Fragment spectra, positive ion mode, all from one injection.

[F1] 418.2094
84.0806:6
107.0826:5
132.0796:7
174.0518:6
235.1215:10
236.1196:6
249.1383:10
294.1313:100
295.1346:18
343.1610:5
By mass alone: 132.0796 C9H10N+, 84.0806 C5H10N+. RT 4.3 min.

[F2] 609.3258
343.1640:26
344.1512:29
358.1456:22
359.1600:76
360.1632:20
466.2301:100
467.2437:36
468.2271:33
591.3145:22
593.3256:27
C33H45N4O7+; most likely C33H44N4O7 as [M+H]+. No structure assigned. A better scan would help confirm this. RT 4.3 min.
Annotated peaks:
m/z 343.1640 C19H23N2O4+
m/z 344.1512 C22H20N2O2+•
m/z 358.1456 C14H22N4O7+•
m/z 466.2301 C26H32N3O5+
m/z 467.2437 C31H33NO3+•
m/z 468.2271 C31H32O4+•
m/z 591.3145 C33H43N4O6+ (loss of H2O)

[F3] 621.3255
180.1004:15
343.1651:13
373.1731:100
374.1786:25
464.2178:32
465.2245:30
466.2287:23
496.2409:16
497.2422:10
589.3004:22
Tentative composition C34H45N4O7+. RT 4.4 min.
Annotated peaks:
m/z 180.1004 C10H14NO2+
m/z 343.1651 C19H23N2O4+
m/z 373.1731 C20H25N2O5+
m/z 465.2245 C28H33O6+
m/z 466.2287 C26H32N3O5+
m/z 496.2409 C27H34N3O6+
m/z 497.2422 C31H33N2O4+
m/z 589.3004 C33H41N4O6+ (loss of CH4O)

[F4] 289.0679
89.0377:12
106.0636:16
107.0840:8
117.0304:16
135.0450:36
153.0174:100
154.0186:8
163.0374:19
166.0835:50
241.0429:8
Tentatively Eriodictyol, O=C1CC(c2ccc(O)c(O)c2)Oc2cc(O)cc(O)c21 or a related isomer (C15H12O6, [M+H]+). RT 4.4 min.
Annotated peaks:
m/z 89.0377 C7H5+
m/z 153.0174 C7H5O4+
m/z 163.0374 C9H7O3+
Candidates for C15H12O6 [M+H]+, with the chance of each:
Okanin, O=C(C=Cc1ccc(O)c(O)c1)c1ccc(O)c(O)c1O 28%
Eriodictyol, O=C1CC(c2ccc(O)c(O)c2)Oc2cc(O)cc(O)c21 18%
O=C1c2cc(O)cc(O)c2OCC1c1ccc(O)c(O)c1 7%
steppogenin, O=C1CC(c2ccc(O)cc2O)Oc2cc(O)cc(O)c21 4%
other 43%

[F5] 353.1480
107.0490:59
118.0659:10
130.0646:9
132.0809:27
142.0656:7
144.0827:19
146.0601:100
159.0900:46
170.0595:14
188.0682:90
By mass alone: 159.0900 C10H11N2+, 132.0809 C9H10N+, 130.0646 C9H8N+, 107.0490 C7H7O+. RT 4.5 min.

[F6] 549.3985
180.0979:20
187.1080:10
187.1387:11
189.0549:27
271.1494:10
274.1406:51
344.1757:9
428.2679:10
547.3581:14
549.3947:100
Unknown. RT 4.6 min.

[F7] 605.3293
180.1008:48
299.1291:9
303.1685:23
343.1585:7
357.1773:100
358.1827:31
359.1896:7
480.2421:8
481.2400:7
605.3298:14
C34H45N4O6+; most likely C34H44N4O6 as [M+H]+. No structure assigned. Likely class: Tetrapyrroles and derivatives. A better scan would help confirm this. RT 4.7 min.
Annotated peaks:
m/z 180.1008 C10H14NO2+
m/z 303.1685 C17H23N2O3+
m/z 343.1585 C14H23N4O6+
m/z 357.1773 C20H25N2O4+
m/z 359.1896 C15H27N4O6+
m/z 481.2400 C26H33N4O5+
m/z 605.3298 precursor

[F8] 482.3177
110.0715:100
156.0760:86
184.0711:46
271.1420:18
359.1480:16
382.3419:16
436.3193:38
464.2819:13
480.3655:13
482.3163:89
Unknown. RT 4.8 min.

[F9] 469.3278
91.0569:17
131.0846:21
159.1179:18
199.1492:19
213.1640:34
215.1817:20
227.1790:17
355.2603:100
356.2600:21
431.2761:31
Tentative composition C30H45O4+. RT 4.8 min.

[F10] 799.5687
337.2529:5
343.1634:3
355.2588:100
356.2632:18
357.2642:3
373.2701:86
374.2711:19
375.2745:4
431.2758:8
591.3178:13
Tentative composition C48H79O9+. This ion alone may not settle the call. Some main peaks are unassigned, so the spectrum may be mixed. RT 4.8 min.

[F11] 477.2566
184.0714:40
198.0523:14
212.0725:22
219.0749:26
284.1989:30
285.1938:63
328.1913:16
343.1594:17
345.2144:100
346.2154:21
Neutral losses: C5H8O4 to 345.2144. RT 4.8 min.

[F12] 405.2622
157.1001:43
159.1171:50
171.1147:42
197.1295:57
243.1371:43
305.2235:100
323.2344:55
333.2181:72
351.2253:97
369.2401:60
C24H37O5+; most likely C24H36O5 as [M+H]+. No structure assigned. RT 4.9 min.

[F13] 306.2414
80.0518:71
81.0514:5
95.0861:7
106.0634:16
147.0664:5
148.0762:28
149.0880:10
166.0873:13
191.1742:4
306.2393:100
Tentative composition C19H32NO2+. RT 5.0 min.

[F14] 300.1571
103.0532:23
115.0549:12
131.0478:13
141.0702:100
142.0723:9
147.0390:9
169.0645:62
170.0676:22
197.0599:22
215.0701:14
Tentative composition C18H22NO3+. A better scan would help confirm this. RT 5.1 min.

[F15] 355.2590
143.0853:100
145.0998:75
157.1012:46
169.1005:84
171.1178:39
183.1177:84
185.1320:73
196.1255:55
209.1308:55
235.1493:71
The ion is C24H35O2+. May be an in-source fragment. RT 5.1 min.

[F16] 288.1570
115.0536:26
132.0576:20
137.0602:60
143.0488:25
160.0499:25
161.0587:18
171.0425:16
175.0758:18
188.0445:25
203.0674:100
By mass alone: 115.0536 C9H7+. RT 5.1 min.

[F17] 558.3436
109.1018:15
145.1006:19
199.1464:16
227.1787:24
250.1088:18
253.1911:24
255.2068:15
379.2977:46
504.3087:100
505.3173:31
Tentatively CC(CCCC(C)C1CCC2C3C(O)CC4CC(O)CCC4(C)C3CC(O)C12C)C(=O)NCCS(=O)(=O)O or a related isomer (C29H51NO7S, [M+H]+). Likely class: Steroids and steroid derivatives. RT 5.2 min.
Annotated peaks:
m/z 145.1006 C11H13+
m/z 199.1464 C15H19+
m/z 227.1787 C17H23+
m/z 250.1088 C10H20NO4S+
m/z 379.2977 C27H39O+
m/z 505.3173 C26H49O7S+ (loss of C3H3N)
Candidates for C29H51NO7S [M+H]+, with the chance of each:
CC(CCCC(C)C1CCC2C3C(O)CC4CC(O)CCC4(C)C3CC(O)C12C)C(=O)NCCS(=O)(=O)O 44%
other 56%

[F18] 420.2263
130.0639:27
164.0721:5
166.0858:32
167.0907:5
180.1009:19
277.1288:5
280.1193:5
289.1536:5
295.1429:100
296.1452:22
Tentative composition C25H30N3O3+. RT 5.3 min.
Annotated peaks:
m/z 130.0639 C9H8N+
m/z 166.0858 C9H12NO2+
m/z 180.1009 C10H14NO2+
m/z 289.1536 C16H21N2O3+
m/z 295.1429 C18H19N2O2+

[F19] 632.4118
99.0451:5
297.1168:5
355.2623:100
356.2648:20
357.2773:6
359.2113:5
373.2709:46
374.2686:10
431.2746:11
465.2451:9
Tentative composition C36H58NO8+. RT 5.5 min.
Annotated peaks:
m/z 355.2623 C24H35O2+
m/z 357.2773 C24H37O2+
m/z 373.2709 C24H37O3+
m/z 374.2686 C23H36NO3+
m/z 431.2746 C26H39O5+
m/z 465.2451 C25H37O8+

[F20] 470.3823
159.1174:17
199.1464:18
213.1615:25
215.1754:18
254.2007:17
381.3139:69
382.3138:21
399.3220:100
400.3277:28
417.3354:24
Tentatively 5beta-Bufol, CC(CCCC(C)(O)CO)C1CCC2C3C(O)CC4CC(O)CCC4(C)C3CC(O)C12C or a related isomer (C27H48O5, [M+NH4]+). Likely class: Steroids and steroid derivatives. RT 5.5 min.
Annotated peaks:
m/z 199.1464 C15H19+
m/z 213.1615 C16H21+
m/z 254.2007 C19H26+•
m/z 381.3139 C27H41O+ (loss of H11NO4)
m/z 399.3220 C27H43O2+ (loss of H9NO3)
m/z 417.3354 C27H45O3+ (loss of 2 H2O + NH3)
Candidates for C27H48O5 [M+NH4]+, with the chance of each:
5beta-Bufol, CC(CCCC(C)(O)CO)C1CCC2C3C(O)CC4CC(O)CCC4(C)C3CC(O)C12C 15%
Latimerol, CC(CCCC(CO)CO)C1CCC2C3C(O)CC4CC(O)CCC4(C)C3CC(O)C12C 6%
5beta-cholestane-3alpha,7alpha,12alpha,24,26-pentol, CC(CO)C(O)CCC(C)C1CCC2C3C(O)CC4CC(O)CCC4(C)C3CC(O)C12C 5%
other 74%

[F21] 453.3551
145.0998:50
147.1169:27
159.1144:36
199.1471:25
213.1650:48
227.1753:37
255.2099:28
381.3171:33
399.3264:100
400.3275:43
Tentative composition C27H49O5+. This ion alone may not settle the call. RT 5.5 min.

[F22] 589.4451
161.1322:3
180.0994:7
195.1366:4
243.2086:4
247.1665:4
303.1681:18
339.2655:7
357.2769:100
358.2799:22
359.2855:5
Tentative composition C36H61O6+. RT 5.6 min.
Annotated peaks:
m/z 339.2655 C24H35O+
m/z 357.2769 C24H37O2+

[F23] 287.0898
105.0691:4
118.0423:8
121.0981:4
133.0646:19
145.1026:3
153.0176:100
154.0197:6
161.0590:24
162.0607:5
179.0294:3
[M+H]+ of C16H14O5; best candidate, uncertain: isosakuranetin, COc1ccc(C2CC(=O)c3c(O)cc(O)cc3O2)cc1. A better scan would help confirm this. RT 5.7 min.
Annotated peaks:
m/z 133.0646 C9H9O+
m/z 153.0176 C7H5O4+
m/z 161.0590 C10H9O2+
Candidates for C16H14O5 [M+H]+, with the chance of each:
isosakuranetin, COc1ccc(C2CC(=O)c3c(O)cc(O)cc3O2)cc1 67%
other 33%

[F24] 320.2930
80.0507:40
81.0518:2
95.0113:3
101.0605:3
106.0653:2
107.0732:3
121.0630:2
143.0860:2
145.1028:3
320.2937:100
By mass alone: 106.0653 C7H8N+, 95.0113 C5H3O2+. RT 5.7 min.

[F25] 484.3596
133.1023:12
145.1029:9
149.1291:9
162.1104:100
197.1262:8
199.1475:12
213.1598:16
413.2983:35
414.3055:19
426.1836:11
Tentative composition C27H50NO6+. Some main peaks are unassigned, so the spectrum may be mixed. RT 5.7 min.

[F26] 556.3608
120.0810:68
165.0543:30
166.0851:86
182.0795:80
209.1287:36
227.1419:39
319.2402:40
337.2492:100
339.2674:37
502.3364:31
C33H50NO6+; most likely C33H49NO6 as [M+H]+. No structure assigned. Likely class: Steroids and steroid derivatives. RT 5.8 min.
Annotated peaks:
m/z 120.0810 C8H10N+
m/z 165.0543 C9H9O3+
m/z 166.0851 C9H12NO2+
m/z 182.0795 C9H12NO3+
m/z 227.1419 C16H19O+
m/z 319.2402 C24H31+
m/z 337.2492 C24H33O+
m/z 339.2674 C24H35O+
Candidates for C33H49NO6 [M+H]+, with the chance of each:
Phe-CA, CC(CCC(=O)NC(Cc1ccccc1)C(=O)O)C1CCC2C3C(O)CC4CC(O)CCC4(C)C3CC(O)C12C 26%
Tyr-HDCA, CC(CCC(=O)NC(Cc1ccc(O)cc1)C(=O)O)C1CCC2C3CC(O)C4CC(O)CCC4(C)C3CCC12C (in silico) 12%
other 62%

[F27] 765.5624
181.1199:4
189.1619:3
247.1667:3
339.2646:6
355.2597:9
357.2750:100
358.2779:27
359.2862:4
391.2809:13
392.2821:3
Tentative composition C48H77O7+. RT 5.8 min.
Annotated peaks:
m/z 339.2646 C24H35O+
m/z 355.2597 C24H35O2+
m/z 357.2750 C24H37O2+
m/z 391.2809 C24H39O4+

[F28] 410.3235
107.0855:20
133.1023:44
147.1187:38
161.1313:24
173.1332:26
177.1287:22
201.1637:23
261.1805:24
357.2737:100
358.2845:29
The ion is C24H44NO4+. RT 5.8 min.

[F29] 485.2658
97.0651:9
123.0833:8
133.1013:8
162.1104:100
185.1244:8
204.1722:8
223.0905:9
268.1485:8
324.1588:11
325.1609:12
By mass alone: 133.1013 C10H13+, 97.0651 C6H9O+. RT 5.8 min.

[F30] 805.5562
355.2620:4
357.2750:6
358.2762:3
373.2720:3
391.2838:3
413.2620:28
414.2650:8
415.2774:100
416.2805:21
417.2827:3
Tentative composition C48H78NaO8+. Likely class: Steroids and steroid derivatives. RT 5.9 min.
Annotated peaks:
m/z 355.2620 C24H35O2+
m/z 413.2620 C24H38NaO4+
m/z 415.2774 C24H40NaO4+
Candidates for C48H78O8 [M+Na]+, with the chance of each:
CC(CCC(=O)OC1CCC2(C)C(C1)CC(O)C1C2CC(O)C2(C)C(C(C)CCC(=O)O)CCC12)C1CCC2C3CCC4CC(O)CCC4(C)C3CC(O)C12C 13%
CC(CCC(=O)OC1CCC2(C)C(C1)CC(O)C1C2CC(O)C2(C)C(C(C)CCC(=O)O)CCC12)C1CCC2C3C(O)CC4CC(O)CCC4(C)C3CCC12C 11%
other 76%

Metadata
Listed for the study as a whole: Homo sapiens, Bacteria
Acquired on: Orbitrap Fusion
Preparation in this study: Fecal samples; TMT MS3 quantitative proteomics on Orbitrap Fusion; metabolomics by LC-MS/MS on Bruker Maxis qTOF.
Project: UC Severity Multiomics MSV000082094
Repository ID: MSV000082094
